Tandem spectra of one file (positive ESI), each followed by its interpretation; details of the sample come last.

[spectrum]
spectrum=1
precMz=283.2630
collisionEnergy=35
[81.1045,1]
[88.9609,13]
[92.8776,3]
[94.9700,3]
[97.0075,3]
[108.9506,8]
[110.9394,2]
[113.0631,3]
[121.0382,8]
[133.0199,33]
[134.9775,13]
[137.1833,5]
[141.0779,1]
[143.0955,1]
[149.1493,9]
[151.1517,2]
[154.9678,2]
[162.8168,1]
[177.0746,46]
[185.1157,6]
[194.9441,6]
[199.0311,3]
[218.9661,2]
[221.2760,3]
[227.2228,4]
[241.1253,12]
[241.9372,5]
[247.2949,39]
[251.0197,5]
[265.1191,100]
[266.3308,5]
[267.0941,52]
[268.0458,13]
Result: Best ion formula, uncertain: C18H35O2+. Much of the strong signal is not assigned to this ion. Observed at 1130 s.

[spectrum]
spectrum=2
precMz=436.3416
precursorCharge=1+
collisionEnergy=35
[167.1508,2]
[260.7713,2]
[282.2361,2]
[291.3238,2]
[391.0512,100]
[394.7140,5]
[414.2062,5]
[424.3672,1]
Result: Best ion formula, uncertain: C26H46NO4+. Much of the strong signal is not assigned to this ion. Observed at 1132 s.

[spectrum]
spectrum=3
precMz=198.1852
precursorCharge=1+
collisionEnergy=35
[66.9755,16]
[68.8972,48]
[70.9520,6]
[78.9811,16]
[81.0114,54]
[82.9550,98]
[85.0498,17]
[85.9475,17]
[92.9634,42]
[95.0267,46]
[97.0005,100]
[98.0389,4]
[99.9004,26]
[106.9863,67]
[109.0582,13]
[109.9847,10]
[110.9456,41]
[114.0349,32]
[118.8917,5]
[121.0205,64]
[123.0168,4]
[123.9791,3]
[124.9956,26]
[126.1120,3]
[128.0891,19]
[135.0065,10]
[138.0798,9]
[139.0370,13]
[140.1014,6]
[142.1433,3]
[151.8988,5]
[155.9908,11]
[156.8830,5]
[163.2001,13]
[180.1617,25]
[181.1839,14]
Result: Best ion formula, uncertain: C12H24NO+. Much of the strong signal is not assigned to this ion. Observed at 1143 s.

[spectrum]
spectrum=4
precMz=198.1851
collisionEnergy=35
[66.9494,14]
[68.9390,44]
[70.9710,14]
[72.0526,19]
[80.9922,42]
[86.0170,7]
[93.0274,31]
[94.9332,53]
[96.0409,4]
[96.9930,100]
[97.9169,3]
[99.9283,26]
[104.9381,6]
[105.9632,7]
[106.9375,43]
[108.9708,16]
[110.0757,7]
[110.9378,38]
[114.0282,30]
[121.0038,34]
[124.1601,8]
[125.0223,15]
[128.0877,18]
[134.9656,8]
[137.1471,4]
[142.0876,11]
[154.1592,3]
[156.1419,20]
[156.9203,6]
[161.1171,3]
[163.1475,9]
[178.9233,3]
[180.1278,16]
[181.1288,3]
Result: Best ion formula, uncertain: C12H24NO+. Much of the strong signal is not assigned to this ion. Observed at 1147 s.

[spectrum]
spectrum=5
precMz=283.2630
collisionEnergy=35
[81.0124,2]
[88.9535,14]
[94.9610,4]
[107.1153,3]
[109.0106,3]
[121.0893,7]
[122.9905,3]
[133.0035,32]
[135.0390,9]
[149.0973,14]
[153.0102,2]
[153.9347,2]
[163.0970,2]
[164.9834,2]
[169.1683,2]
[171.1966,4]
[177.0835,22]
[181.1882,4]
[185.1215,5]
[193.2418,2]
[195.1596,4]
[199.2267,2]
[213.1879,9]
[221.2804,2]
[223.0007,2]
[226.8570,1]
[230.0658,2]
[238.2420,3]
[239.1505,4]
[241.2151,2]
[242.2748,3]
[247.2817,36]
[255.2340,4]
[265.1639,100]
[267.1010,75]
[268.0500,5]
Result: Best ion formula, uncertain: C18H35O2+. Much of the strong signal is not assigned to this ion. Observed at 1160 s.

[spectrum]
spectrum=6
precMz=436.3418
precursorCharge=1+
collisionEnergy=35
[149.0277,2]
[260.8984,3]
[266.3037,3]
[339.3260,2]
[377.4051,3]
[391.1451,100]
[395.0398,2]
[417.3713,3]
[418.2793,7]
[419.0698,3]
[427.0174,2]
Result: Best ion formula, uncertain: C26H46NO4+. Much of the strong signal is not assigned to this ion. Observed at 1161 s.

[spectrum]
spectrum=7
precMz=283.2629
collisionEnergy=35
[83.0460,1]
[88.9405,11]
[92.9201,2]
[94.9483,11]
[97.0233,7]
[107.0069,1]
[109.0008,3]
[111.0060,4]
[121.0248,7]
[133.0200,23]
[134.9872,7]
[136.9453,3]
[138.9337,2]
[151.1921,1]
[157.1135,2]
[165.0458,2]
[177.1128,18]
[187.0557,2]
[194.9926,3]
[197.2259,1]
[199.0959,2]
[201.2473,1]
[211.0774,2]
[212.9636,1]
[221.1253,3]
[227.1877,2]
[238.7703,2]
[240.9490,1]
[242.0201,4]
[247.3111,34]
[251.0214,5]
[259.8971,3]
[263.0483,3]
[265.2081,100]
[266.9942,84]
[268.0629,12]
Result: Best ion formula, uncertain: C18H35O2+. Much of the strong signal is not assigned to this ion. Observed at 1166 s.

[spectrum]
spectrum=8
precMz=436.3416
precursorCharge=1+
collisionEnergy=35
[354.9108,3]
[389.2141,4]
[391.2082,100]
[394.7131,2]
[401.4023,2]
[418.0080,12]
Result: Best ion formula, uncertain: C26H46NO4+. Much of the strong signal is not assigned to this ion. Observed at 1169 s.

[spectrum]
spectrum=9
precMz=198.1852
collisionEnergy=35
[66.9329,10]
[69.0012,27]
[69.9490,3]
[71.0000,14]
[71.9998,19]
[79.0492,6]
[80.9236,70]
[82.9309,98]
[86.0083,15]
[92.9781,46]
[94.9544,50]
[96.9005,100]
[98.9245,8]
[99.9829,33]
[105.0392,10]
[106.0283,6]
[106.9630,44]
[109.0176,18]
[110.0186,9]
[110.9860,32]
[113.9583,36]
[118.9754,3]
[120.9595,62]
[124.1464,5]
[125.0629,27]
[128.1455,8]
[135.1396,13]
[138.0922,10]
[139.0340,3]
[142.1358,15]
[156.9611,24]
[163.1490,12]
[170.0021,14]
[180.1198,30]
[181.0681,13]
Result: Best ion formula, uncertain: C12H24NO+. Much of the strong signal is not assigned to this ion. Observed at 1173 s.

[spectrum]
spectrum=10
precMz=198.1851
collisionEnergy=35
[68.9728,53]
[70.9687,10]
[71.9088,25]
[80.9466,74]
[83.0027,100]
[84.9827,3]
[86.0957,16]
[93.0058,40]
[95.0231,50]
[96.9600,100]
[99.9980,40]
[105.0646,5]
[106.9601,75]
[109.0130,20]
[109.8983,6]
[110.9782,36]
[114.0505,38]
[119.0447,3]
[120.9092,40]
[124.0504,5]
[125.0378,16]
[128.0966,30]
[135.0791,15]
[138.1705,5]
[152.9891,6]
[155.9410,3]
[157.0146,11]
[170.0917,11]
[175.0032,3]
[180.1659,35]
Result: Unknown. Observed at 1176 s.

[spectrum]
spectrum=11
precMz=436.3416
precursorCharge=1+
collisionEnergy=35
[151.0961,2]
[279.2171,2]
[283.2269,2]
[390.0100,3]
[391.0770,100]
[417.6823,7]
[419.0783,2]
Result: Best ion formula, uncertain: C26H46NO4+. Much of the strong signal is not assigned to this ion. Observed at 1198 s.

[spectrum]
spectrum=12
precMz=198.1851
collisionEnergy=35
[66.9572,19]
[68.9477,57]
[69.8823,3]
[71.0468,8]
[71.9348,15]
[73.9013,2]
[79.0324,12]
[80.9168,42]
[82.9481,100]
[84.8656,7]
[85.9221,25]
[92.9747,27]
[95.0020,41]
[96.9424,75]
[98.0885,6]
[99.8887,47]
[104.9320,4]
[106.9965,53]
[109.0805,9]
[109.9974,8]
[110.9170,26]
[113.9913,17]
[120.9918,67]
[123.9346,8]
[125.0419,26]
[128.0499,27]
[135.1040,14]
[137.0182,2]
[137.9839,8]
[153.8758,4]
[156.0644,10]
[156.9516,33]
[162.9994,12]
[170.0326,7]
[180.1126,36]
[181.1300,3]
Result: Best ion formula, uncertain: C12H24NO+. Much of the strong signal is not assigned to this ion. Observed at 1202 s.

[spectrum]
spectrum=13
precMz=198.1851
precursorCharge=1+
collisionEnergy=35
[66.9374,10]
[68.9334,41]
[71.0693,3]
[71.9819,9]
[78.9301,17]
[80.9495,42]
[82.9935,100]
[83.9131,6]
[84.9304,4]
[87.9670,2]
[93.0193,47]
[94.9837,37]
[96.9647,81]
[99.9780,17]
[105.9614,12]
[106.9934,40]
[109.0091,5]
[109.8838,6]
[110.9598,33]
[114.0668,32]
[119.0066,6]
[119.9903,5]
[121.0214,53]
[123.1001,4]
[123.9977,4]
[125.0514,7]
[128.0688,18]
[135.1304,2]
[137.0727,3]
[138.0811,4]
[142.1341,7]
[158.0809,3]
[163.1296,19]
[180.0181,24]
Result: Best ion formula, uncertain: C12H24NO+. Much of the strong signal is not assigned to this ion. Observed at 1208 s.

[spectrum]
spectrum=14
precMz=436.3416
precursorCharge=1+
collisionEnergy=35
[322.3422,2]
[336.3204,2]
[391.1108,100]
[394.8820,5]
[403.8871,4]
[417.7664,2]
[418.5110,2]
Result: Best ion formula, uncertain: C26H46NO4+. Much of the strong signal is not assigned to this ion. Observed at 1224 s.

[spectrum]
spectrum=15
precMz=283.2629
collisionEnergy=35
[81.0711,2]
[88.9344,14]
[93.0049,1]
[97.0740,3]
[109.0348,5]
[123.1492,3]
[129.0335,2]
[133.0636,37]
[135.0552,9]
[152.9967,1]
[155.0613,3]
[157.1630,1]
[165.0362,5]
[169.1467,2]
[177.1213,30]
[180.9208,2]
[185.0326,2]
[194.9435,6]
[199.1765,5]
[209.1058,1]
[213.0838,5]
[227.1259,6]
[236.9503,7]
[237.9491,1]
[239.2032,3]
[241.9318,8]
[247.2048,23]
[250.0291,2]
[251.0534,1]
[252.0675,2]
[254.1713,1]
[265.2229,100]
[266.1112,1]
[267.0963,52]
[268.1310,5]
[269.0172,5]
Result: Best ion formula, uncertain: C18H35O2+. Much of the strong signal is not assigned to this ion. Observed at 1225 s.

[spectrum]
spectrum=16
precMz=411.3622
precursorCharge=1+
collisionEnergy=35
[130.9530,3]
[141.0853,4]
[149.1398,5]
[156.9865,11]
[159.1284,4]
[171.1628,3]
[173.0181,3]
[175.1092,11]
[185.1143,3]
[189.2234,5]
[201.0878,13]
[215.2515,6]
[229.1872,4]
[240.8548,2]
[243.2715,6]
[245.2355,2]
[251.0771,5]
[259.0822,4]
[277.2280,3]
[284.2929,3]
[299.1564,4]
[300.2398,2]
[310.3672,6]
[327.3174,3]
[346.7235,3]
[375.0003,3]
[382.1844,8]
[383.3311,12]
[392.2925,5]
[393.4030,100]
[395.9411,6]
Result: Mass differences fit C2H4 to 383.3311. Observed at 1227 s.

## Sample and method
Instrument: LTQ-FT (Thermo Fisher Scientific)
Sample metadata: blank injection
Data set: LC-MS analysis of parsley
